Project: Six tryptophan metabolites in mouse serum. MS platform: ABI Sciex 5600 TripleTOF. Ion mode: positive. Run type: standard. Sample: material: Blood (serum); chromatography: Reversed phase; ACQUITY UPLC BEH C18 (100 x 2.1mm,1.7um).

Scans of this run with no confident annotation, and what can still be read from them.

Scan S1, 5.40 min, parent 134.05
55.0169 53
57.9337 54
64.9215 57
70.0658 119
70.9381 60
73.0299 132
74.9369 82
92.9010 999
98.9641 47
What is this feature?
Likely inorganic or metal-containing ion. A better scan would help confirm this. Confidence 0.78.

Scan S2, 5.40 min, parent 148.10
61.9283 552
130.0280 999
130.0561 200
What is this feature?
Likely inorganic or metal-containing ion. A better scan would help confirm this. Confidence 0.78.

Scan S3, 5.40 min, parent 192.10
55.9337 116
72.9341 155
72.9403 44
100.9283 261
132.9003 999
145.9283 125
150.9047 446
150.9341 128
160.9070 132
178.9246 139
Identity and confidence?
Likely inorganic or metal-containing ion. Confidence 0.80.

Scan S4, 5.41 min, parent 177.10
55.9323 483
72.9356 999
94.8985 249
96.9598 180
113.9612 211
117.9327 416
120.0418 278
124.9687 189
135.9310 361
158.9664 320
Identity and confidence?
Likely inorganic or metal-containing ion. Confidence 0.80. The spectrum may be mixed.

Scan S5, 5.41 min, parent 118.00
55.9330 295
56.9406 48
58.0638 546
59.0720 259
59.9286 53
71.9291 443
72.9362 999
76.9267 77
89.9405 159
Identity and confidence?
Likely inorganic or metal-containing ion. Confidence 0.80.

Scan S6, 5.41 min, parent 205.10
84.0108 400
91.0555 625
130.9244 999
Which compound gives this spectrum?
Likely inorganic or metal-containing ion. A better scan would help confirm this. Confidence 0.78.

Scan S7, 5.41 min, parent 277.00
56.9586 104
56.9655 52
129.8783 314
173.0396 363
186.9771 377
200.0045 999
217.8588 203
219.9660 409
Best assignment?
Likely inorganic or metal-containing ion. A better scan would help confirm this. Confidence 0.78.

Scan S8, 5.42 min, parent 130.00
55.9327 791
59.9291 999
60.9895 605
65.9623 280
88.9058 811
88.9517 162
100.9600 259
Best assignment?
Likely inorganic or metal-containing ion. Confidence 0.80.

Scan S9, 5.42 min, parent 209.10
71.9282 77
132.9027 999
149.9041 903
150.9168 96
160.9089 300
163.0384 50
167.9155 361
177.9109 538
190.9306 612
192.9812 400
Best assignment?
Likely inorganic or metal-containing ion. Confidence 0.80.

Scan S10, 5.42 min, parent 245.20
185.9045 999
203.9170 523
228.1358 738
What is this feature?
Likely inorganic or metal-containing ion. A better scan would help confirm this. Confidence 0.78.

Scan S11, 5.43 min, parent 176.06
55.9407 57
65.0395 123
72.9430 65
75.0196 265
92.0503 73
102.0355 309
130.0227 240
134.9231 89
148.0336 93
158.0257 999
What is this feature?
Likely inorganic or metal-containing ion. A better scan would help confirm this. Confidence 0.78.

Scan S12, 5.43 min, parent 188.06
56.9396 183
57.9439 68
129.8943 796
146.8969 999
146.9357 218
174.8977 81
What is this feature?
Likely inorganic or metal-containing ion. Confidence 0.80.

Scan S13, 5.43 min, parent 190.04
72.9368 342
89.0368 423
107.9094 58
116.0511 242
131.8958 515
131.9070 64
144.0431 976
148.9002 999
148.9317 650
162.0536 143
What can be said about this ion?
Likely inorganic or metal-containing ion. Confidence 0.80.

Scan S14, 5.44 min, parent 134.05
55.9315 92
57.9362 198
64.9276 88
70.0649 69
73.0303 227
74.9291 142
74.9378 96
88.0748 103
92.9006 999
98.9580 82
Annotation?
Likely inorganic or metal-containing ion. A better scan would help confirm this. Confidence 0.78.

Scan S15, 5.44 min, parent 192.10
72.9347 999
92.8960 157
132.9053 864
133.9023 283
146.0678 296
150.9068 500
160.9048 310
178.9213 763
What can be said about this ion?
Likely inorganic or metal-containing ion. Confidence 0.80.

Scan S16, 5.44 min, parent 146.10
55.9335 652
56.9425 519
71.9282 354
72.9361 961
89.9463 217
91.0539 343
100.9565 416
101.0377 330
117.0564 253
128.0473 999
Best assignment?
Likely inorganic or metal-containing ion. A better scan would help confirm this. Confidence 0.78.

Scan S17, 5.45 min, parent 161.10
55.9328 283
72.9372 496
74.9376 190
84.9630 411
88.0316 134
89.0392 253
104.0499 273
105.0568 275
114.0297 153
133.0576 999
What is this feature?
Likely inorganic or metal-containing ion. A better scan would help confirm this. Confidence 0.78.

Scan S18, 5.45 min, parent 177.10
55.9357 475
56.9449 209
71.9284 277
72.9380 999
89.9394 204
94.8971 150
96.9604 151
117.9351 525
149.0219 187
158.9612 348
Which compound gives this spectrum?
Likely inorganic or metal-containing ion. Confidence 0.80.

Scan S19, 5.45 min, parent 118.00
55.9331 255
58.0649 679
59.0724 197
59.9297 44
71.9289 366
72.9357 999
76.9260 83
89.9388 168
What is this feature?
Likely inorganic or metal-containing ion. Confidence 0.80.

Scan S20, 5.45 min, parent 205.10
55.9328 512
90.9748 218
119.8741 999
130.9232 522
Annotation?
Likely inorganic or metal-containing ion. A better scan would help confirm this. Confidence 0.78.

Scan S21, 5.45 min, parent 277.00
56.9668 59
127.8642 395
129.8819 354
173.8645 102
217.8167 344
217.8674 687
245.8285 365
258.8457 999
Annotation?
Likely inorganic or metal-containing ion. A better scan would help confirm this. Confidence 0.78.

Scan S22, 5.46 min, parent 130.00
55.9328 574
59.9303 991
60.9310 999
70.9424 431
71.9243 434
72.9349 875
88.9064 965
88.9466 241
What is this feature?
Likely inorganic or metal-containing ion. Confidence 0.80.

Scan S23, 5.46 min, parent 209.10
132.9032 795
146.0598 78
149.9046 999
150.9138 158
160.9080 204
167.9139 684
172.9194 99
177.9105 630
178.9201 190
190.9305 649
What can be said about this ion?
Likely inorganic or metal-containing ion. Confidence 0.80.

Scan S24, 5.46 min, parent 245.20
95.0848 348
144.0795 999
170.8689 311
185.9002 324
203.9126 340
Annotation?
Likely inorganic or metal-containing ion. A better scan would help confirm this. Confidence 0.78.

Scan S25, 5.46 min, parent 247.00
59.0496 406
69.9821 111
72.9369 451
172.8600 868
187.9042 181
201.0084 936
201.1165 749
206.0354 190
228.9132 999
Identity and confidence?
Likely inorganic or metal-containing ion. A better scan would help confirm this. Confidence 0.78.

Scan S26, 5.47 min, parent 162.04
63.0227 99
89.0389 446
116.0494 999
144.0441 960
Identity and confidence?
Unassigned.

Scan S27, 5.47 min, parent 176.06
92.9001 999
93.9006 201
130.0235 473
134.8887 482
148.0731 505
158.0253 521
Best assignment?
Likely inorganic or metal-containing ion. A better scan would help confirm this. Confidence 0.78.

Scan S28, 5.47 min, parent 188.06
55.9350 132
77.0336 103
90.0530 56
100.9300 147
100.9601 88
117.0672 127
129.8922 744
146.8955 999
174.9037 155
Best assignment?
Likely inorganic or metal-containing ion. Confidence 0.80.

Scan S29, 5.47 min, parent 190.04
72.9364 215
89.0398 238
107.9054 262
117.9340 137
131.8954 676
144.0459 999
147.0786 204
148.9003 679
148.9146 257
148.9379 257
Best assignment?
Likely inorganic or metal-containing ion. Confidence 0.80.

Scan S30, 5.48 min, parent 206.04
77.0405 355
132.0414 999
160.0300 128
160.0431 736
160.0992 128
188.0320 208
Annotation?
No annotation.

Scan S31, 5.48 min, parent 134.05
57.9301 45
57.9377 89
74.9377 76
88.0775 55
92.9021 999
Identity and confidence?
Likely inorganic or metal-containing ion. Confidence 0.80.

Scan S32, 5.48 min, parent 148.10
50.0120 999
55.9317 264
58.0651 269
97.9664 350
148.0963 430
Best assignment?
Likely inorganic or metal-containing ion. A better scan would help confirm this. Confidence 0.78.

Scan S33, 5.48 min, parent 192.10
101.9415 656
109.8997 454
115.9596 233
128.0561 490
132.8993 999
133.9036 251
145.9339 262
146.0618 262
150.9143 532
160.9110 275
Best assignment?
Likely inorganic or metal-containing ion. A better scan would help confirm this. Confidence 0.78.

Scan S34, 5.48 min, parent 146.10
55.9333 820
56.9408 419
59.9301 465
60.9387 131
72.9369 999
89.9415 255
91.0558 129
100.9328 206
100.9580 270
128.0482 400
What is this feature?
Likely inorganic or metal-containing ion. Confidence 0.80.
